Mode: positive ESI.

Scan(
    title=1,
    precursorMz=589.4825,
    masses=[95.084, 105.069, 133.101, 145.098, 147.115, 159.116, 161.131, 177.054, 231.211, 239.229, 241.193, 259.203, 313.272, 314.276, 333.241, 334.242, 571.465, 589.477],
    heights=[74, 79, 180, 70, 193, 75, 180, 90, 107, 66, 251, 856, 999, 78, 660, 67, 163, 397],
    annotation=["", "C8H9+", "", "", "", "C12H15+", "C12H17+", "C10H9O3+", "C17H27+", "", "", "", "C19H37O3+", "", "C21H33O3+", "", "", "precursor"]
)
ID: Ion C37H65O5+, likely [M+H]+ of C37H64O5; structure open. This scan alone may not settle the call. (p = 0.92). RT 16.5 min.

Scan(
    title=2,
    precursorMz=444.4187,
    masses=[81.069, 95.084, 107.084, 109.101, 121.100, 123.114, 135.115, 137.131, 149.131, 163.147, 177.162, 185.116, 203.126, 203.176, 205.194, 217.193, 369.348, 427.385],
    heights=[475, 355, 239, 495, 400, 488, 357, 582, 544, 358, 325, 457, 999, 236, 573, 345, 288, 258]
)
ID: Ion formula probably C30H54NO+. This scan alone may not settle the call. RT 16.8 min.

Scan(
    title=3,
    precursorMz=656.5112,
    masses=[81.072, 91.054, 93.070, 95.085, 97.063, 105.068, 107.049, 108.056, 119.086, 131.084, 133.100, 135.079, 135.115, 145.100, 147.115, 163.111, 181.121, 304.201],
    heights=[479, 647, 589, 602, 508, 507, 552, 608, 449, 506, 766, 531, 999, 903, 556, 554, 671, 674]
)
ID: Ion formula probably C37H70NO8+. RT 16.8 min.

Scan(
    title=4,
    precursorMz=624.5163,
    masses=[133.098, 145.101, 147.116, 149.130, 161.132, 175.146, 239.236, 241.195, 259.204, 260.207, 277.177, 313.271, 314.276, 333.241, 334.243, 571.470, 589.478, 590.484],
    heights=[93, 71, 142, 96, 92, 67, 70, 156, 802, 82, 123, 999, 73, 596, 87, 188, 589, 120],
    annotation=["", "C11H13+", "C11H15+", "", "C12H17+", "", "C16H31O+", "C18H25+", "C18H27O+", "", "", "C19H37O3+", "", "C21H33O3+", "", "C37H63O4+ (2 H2O + NH3 lost)", "", ""]
)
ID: Ion formula probably C37H70NO6+. RT 16.4 min.

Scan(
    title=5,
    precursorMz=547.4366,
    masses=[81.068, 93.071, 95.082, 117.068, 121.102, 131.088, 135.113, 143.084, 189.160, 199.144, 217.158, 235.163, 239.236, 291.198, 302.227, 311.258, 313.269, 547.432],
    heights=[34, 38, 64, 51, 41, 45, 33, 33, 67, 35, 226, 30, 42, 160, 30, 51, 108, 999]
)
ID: Ion formula probably C34H59O5+. RT 16.4 min.

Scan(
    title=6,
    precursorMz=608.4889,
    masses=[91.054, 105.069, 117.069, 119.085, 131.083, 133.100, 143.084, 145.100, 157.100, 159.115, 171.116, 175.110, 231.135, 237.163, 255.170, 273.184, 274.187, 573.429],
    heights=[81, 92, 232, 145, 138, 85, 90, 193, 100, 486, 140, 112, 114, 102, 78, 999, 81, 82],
    annotation=["C7H7+", "C8H9+", "C9H9+", "C9H11+", "", "", "", "C11H13+", "C12H13+", "", "C13H15+", "", "", "C18H21+", "", "C18H25O2+", "", ""]
)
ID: Ion C36H66NO6+, likely [M+NH4]+ of C36H62O6; structure open. (p = 0.82). RT 16.4 min.

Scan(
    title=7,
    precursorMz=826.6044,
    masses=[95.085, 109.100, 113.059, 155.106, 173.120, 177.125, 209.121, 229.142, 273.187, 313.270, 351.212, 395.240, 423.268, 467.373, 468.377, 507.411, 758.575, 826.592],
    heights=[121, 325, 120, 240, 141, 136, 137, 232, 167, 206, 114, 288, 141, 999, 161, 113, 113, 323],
    annotation=["C7H11+", "C8H13+", "C6H9O2+", "C9H15O2+", "C12H15N+•", "", "", "", "", "", "", "", "C31H35O+", "C28H51O5+", "", "", "C42H80NO10+ (C4H4O lost)", "precursor"]
)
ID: Ion formula probably C46H84NO11+. (p = 0.57). RT 16.4 min.

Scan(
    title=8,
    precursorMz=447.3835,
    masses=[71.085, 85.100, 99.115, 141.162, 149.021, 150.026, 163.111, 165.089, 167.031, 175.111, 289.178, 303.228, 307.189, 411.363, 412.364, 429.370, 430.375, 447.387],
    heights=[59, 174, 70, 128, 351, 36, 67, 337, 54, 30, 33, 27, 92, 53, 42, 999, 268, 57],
    annotation=["C5H11+", "C6H13+", "", "", "", "", "C11H15O+", "", "", "", "", "", "", "C29H47O+ (2 H2O lost)", "", "C29H49O2+ (H2O lost)", "", "precursor"]
)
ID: Ion C29H51O3+, likely [M+H]+ of C29H50O3; structure open. This scan alone may not settle the call. (p = 0.79). RT 16.5 min.
Chance of each structure for C29H50O3 [M+H]+: 35% Tocopherylquinone, CC1=C(C)C(=O)C(CCC(C)(O)CCCC(C)CCCC(C)CCCC(C)C)=C(C)C1=O; 7% CC1=C(C)C2=C(CCC(C)(CCCC(C)CCCC(C)CCCC(C)C)O2)C(C)(O)C1=O; 3% Cc1c(O)cc(CCC(C)CCCC(C)CCCC(C)CCCC(C)C)c(C(=O)O)c1C; 3% CC1=C(C)C(=O)C2(CCC(C)CCCC(C)CCCC(C)CCCC(C)C)OC2(C)C1=O; 52% other

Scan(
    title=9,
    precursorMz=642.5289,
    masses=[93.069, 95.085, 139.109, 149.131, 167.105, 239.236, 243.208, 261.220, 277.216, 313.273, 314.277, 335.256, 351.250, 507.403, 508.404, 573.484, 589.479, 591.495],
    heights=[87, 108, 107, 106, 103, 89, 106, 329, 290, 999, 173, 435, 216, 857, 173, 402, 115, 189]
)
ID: Ion formula probably C37H72NO7+. This scan alone may not settle the call. RT 16.8 min.

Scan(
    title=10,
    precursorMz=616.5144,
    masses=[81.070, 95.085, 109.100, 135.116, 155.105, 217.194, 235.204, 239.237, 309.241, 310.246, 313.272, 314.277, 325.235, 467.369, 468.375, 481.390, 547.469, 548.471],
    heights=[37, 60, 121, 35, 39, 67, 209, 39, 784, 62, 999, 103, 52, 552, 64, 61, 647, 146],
    annotation=["", "C7H11+", "C8H13+", "", "", "C16H25+", "C16H27O+", "", "C19H33O3+", "", "C19H37O3+", "", "C19H33O4+", "", "", "", "", ""]
)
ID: Ion formula probably C35H70NO7+. RT 16.5 min.

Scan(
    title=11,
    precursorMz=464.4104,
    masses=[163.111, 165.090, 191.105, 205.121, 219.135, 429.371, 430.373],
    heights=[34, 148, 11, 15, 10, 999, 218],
    annotation=["", "", "", "", "", "C29H49O2+ (H2O + NH3 lost)", ""]
)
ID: Ion C29H54NO3+, likely [M+NH4]+ of C29H50O3; structure open. (p = 0.85). RT 16.5 min.
Chance of each structure for C29H50O3 [M+NH4]+: 30% Tocopherylquinone, CC1=C(C)C(=O)C(CCC(C)(O)CCCC(C)CCCC(C)CCCC(C)C)=C(C)C1=O; 17% Cc1c(C)c2c(c(C)c1O)CCC(C)(CCCC(C)CCCC(C)CCCC(C)(C)O)O2; 16% Cc1c(O)c(C)c2c(c1CO)OC(C)(CCCC(C)CCCC(C)CCCC(C)C)CC2; 8% CCCCCCCCCCCCCCCCC(C)(O)CCC1=C(C)C(=O)C(C)=C(C)C1=O; 29% other

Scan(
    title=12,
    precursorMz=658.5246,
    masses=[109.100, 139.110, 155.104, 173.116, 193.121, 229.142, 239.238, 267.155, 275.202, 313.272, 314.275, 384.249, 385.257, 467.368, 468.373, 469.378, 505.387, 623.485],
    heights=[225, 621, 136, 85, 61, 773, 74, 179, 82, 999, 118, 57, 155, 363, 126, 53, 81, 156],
    annotation=["", "", "", "", "C12H17O2+", "C12H21O4+", "", "", "", "C19H37O3+", "", "", "C21H37O6+", "", "", "", "", "C37H67O7+ (H2O + NH3 lost)"]
)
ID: Ion formula probably C37H72NO8+. RT 16.3 min.

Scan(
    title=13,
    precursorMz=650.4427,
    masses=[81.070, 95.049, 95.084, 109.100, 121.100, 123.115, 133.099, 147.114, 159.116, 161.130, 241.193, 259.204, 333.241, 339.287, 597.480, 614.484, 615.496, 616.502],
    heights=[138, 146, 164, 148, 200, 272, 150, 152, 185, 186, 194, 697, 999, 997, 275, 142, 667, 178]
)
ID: Small ions: 159.116 C12H15+, 109.100 C8H13+, 95.049 C6H7O+, 81.070 C6H9+. No formula scored well. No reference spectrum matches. RT 16.7 min.

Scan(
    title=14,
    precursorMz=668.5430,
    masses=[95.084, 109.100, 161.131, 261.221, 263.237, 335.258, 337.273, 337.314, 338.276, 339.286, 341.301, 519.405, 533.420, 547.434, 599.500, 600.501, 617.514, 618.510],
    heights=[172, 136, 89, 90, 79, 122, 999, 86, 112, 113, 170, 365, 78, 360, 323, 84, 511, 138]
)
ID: Ion formula probably C39H74NO7+. This scan alone may not settle the call. RT 16.6 min.

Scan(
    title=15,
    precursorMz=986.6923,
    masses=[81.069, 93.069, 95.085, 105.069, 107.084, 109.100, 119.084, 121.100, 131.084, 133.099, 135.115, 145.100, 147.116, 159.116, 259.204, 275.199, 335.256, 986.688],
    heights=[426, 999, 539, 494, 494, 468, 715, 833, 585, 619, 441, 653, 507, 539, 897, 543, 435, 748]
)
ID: Small ions: 159.116 C12H15+, 147.116 C11H15+, 109.100 C8H13+, 95.085 C7H11+, 81.069 C6H9+. No formula scored well. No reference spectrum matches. RT 16.5 min.

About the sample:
Organism or sample type: Euphorbia segetalis
Instrument: Maxis II q-TOF
Preparation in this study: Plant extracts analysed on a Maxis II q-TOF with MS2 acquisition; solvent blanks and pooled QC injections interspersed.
Study: Various plant parts
Keywords: Euphorbia, LC-MS
